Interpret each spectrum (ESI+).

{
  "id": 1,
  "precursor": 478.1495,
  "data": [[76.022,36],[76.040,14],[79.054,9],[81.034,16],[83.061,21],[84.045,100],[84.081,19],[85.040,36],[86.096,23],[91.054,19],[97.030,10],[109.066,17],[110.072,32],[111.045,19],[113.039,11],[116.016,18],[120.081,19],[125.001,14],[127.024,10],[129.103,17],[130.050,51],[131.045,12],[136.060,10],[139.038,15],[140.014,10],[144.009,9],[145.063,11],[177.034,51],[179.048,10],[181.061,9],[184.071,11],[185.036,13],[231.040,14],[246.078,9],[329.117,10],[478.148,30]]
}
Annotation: Ranked ion formulas (unconfirmed): C18H28N3O10S+ 0.09. Small ions: 113.039 C9H5+, 109.066 C7H9O+, 97.030 C5H5O2+, 86.096 C5H12N+, 85.040 C3H5N2O+, 84.081 C5H10N+, 83.061 C4H7N2+, 76.040 C2H6NO2+. It comes off at 2.4 min.

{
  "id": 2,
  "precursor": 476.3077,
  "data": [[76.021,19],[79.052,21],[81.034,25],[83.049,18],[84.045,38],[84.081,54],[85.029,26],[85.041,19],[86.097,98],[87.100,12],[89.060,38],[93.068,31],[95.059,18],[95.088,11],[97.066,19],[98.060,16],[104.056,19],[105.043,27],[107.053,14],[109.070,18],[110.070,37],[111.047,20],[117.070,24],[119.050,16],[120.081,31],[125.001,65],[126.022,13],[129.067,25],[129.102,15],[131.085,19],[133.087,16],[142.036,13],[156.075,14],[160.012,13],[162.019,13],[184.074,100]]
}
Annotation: Small ions: 120.081 C8H10N+, 97.066 C6H9O+, 89.060 C4H9O2+, 86.097 C5H12N+, 85.041 C3H5N2O+, 84.081 C5H10N+, 84.045 C4H6NO+. It comes off at 2.5 min.

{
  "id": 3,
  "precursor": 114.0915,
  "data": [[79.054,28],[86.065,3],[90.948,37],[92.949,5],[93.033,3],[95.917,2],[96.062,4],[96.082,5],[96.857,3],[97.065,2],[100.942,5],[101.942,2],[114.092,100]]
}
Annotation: Likely formula C6H11NO ([M+H]+, ion C6H12NO+). It comes off at 2.4 min.

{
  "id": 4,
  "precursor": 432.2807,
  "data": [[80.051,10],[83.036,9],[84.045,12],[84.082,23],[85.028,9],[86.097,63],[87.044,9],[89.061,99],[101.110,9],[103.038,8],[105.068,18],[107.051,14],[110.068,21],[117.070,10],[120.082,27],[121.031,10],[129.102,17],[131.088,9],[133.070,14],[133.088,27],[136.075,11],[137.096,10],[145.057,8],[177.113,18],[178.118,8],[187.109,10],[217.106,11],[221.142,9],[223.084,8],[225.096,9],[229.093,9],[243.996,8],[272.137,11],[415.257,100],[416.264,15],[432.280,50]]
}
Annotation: Losses from the precursor: NH3 to 415.257. Small ions: 103.038 C4H7O3+, 89.061 C4H9O2+, 87.044 C4H7O2+, 86.097 C5H12N+, 84.082 C5H10N+, 84.045 C4H6NO+, 80.051 C5H6N+. It comes off at 2.5 min.

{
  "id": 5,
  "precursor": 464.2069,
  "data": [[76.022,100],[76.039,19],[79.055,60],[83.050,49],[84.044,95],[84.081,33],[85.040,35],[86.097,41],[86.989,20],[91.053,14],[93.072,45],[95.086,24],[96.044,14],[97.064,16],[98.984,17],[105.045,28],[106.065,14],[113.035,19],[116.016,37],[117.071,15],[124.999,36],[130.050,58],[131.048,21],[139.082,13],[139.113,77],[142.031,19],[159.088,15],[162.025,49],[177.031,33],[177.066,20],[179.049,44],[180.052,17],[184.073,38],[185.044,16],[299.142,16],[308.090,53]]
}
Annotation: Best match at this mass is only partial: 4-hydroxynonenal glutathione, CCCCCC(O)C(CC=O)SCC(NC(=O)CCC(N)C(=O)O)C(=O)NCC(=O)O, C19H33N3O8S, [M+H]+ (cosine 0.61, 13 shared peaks). Ranked ion formulas (unconfirmed): C19H34N3O8S+ 0.11. Small ions: 86.097 C5H12N+, 85.040 C3H5N2O+, 84.081 C5H10N+, 79.055 C6H7+, 76.039 C2H6NO2+. It comes off at 2.5 min.

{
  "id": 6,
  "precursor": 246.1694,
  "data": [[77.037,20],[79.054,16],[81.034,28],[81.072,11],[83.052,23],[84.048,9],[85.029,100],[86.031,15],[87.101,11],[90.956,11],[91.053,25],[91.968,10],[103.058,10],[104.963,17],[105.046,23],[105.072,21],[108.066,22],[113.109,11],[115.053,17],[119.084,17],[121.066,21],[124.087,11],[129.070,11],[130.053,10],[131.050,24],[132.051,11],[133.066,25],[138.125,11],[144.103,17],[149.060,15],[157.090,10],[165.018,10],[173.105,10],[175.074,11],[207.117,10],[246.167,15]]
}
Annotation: Tentative composition C12H24NO4+. A better scan would help confirm this. It comes off at 2.5 min.
Peak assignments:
  m/z 79.054 C6H7+ (loss of C6H17NO4)
  m/z 81.034 C5H5O+ (loss of C7H19NO3)
  m/z 85.029 C4H5O2+ (loss of C8H19NO2)
  m/z 91.053 C7H7+ (loss of C5H17NO4)
  m/z 108.066 C3H10NO3+ (loss of C9H14O)
  m/z 115.053 C9H7+ (loss of C3H17NO4)
  m/z 121.066 C8H9O+ (loss of C4H15NO3)
  m/z 129.070 C10H9+ (loss of C2H15NO4)
  m/z 131.050 C9H7O+ (loss of C3H17NO3)
  m/z 133.066 C9H9O+ (loss of C3H15NO3)
  m/z 144.103 C7H14NO2+ (loss of C5H10O2)

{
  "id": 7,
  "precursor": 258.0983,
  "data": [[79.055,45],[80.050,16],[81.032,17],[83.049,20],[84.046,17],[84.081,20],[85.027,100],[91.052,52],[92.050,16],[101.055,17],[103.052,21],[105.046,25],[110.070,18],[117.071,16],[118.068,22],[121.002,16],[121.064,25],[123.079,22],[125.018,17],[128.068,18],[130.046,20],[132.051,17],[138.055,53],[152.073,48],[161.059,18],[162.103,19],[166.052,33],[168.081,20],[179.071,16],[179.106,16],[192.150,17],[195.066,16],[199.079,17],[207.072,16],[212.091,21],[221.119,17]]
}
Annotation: Small ions: 92.050 C6H6N+, 84.081 C5H10N+, 84.046 C4H6NO+, 80.050 C5H6N+, 79.055 C6H7+. It comes off at 2.4 min.

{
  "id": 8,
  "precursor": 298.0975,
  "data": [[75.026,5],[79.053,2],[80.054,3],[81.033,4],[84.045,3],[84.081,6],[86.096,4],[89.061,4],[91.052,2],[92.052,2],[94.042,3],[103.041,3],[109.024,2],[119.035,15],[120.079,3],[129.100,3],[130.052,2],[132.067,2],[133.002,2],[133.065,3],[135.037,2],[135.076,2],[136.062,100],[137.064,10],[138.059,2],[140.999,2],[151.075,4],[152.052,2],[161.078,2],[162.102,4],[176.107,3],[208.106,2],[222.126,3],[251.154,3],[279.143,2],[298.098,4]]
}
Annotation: Tentatively 5'-methylthioadenosine, CSCC1OC(n2cnc3c(N)ncnc32)C(O)C1O (C11H15N5O3S, [M+H]+). It comes off at 2.4 min.
Possible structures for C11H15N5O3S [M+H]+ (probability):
  5'-methylthioadenosine, CSCC1OC(n2cnc3c(N)ncnc32)C(O)C1O, p=61%
  not listed, p=39%
Peak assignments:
  m/z 75.026 C3H7S+
  m/z 84.081 C5H10N+
  m/z 119.035 C5H3N4+ (loss of C6H13NO3S)
  m/z 136.062 C5H6N5+ (loss of C6H10O3S)
  m/z 298.098 C11H16N5O3S+ (precursor)

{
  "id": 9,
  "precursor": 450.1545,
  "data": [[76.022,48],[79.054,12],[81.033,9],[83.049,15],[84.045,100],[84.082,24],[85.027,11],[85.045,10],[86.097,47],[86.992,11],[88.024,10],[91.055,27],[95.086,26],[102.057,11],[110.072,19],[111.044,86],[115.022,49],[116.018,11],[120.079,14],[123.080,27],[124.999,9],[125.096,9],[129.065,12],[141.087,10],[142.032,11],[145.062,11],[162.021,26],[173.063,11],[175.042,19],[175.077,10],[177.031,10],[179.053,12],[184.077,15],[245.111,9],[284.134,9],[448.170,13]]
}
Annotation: Likely formula C17H27N3O9S ([M+H]+, ion C17H28N3O9S+). It comes off at 2.4 min.
Peak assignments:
  m/z 76.022 C2H6NS+
  m/z 79.054 C6H7+
  m/z 81.033 C5H5O+
  m/z 83.049 C5H7O+
  m/z 84.045 C4H6NO+
  m/z 84.082 C5H10N+
  m/z 86.097 C5H12N+
  m/z 91.055 C7H7+
  m/z 95.086 C7H11+
  m/z 110.072 C5H8N3+
  m/z 111.044 C6H7O2+
  m/z 115.022 C5H7OS+
  m/z 116.018 C4H6NOS+
  m/z 120.079 C8H10N+
  m/z 123.080 C8H11O+
  m/z 124.999 C4HN2O3+
  m/z 125.096 C8H13O+
  m/z 129.065 C5H9N2O2+
  m/z 142.032 C6H8NOS+
  m/z 145.062 C5H9N2O3+
  m/z 162.021 C5H8NO3S+
  m/z 173.063 C8H13O2S+
  m/z 175.042 C7H11O3S+
  m/z 175.077 C11H11O2+
  m/z 177.031 C8H5N2O3+
  m/z 179.053 C10H11OS+
  m/z 184.077 C12H10NO+

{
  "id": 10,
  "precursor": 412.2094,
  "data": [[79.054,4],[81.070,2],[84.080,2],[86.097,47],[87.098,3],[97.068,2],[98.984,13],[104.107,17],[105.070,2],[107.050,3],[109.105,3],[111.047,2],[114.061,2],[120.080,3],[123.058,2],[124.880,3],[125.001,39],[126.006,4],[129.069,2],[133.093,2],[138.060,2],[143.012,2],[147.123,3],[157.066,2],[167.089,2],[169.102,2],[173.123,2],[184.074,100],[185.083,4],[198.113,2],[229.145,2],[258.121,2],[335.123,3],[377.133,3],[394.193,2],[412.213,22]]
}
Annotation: A weak lead: LPC 9:1;O, C17H34NO8P, [M+H]+. It comes off at 2.5 min.
Peak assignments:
  m/z 79.054 C6H7+
  m/z 86.097 C5H12N+
  m/z 98.984 H4O4P+
  m/z 104.107 C5H14NO+
  m/z 125.001 C2H6O4P+
  m/z 184.074 C5H15NO4P+
  m/z 412.213 C17H35NO8P+ (precursor)

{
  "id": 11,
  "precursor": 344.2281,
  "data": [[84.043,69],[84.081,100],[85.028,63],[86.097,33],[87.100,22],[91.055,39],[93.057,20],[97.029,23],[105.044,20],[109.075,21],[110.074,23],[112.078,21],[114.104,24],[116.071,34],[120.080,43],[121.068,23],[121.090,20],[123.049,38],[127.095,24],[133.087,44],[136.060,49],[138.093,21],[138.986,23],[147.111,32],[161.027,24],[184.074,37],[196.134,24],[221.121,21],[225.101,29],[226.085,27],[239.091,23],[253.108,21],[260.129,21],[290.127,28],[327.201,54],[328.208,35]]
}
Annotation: Ranked ion formulas (unconfirmed): C18H34NO3S+ 0.13. Losses from the precursor: NH3 to 327.201. Small ions: 116.071 C5H10NO2+, 91.055 C7H7+, 86.097 C5H12N+, 84.081 C5H10N+. It comes off at 2.4 min.

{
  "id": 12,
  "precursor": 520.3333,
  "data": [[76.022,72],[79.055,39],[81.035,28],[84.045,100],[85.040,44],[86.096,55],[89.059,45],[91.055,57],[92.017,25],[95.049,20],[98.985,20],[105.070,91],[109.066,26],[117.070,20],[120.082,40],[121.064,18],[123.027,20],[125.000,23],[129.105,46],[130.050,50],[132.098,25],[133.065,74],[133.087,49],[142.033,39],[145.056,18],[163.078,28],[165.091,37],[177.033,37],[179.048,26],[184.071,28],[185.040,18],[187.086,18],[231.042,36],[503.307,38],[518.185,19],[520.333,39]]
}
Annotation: Tentative composition C22H50NO12+. A better scan would help confirm this. It comes off at 2.5 min.
Peak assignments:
  m/z 79.055 C6H7+
  m/z 89.059 C4H9O2+
  m/z 91.055 C7H7+
  m/z 95.049 C6H7O+
  m/z 105.070 C8H9+
  m/z 109.066 C7H9O+
  m/z 117.070 C9H9+
  m/z 121.064 C8H9O+
  m/z 123.027 C3H7O5+
  m/z 133.065 C9H9O+
  m/z 133.087 C6H13O3+
  m/z 165.091 C10H13O2+
  m/z 179.048 C13H7O+
  m/z 503.307 C22H47O12+ (loss of NH3)
  m/z 520.333 C22H50NO12+ (precursor)

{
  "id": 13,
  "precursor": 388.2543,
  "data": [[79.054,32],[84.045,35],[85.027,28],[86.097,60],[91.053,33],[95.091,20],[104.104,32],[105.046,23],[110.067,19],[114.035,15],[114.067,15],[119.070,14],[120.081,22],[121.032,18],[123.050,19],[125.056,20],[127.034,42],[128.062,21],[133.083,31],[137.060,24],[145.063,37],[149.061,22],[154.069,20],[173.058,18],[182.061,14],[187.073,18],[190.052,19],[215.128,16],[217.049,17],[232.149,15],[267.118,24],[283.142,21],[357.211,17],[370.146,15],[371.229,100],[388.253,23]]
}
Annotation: Tentative composition C16H38NO9+. A better scan would help confirm this. It comes off at 2.5 min.

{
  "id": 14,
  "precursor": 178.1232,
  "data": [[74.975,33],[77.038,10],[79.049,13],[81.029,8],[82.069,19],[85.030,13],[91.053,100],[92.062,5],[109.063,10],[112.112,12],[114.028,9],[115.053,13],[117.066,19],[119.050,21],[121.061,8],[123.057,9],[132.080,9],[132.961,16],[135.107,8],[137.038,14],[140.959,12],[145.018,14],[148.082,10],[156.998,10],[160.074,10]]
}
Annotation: Likely formula C11H15NO ([M+H]+, ion C11H16NO+). Much of the strong signal is not assigned to this ion. It comes off at 2.4 min.

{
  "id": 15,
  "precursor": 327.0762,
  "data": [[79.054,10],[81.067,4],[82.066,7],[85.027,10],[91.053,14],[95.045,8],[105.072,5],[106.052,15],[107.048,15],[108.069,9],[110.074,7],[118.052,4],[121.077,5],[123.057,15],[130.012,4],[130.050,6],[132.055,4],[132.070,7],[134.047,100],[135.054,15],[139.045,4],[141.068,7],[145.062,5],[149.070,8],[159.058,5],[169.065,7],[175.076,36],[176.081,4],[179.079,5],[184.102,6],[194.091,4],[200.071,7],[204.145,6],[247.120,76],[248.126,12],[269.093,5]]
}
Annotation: Ranked ion formulas (unconfirmed): C12H15N4O5S+ 0.34. Losses from the precursor: SO3 to 247.120. Small ions: 82.066 C5H8N+. It comes off at 2.4 min.

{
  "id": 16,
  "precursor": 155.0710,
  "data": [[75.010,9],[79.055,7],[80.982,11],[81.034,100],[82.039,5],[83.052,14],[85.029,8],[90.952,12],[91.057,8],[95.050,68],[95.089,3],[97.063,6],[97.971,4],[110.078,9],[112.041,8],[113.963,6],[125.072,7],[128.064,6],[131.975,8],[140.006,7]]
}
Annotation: Composition C8H11O3+; not identified further. A better scan would help confirm this. It comes off at 2.5 min.
Possible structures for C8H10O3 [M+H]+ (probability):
  methyl 3-(furan-2-yl)propanoate, COC(=O)CCc1ccco1, p=15%
  not listed, p=85%
Peak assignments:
  m/z 79.055 C6H7+ (loss of C2H4O3)
  m/z 81.034 C5H5O+ (loss of C3H6O2)
  m/z 85.029 C4H5O2+ (loss of C4H6O)
  m/z 95.050 C6H7O+ (loss of C2H4O2)
  m/z 97.063 C6H9O+ (loss of C2H2O2)

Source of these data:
Species: Mus musculus
Acquired on: maXis
Health: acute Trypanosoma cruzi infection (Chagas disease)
Material: heart tissue
Data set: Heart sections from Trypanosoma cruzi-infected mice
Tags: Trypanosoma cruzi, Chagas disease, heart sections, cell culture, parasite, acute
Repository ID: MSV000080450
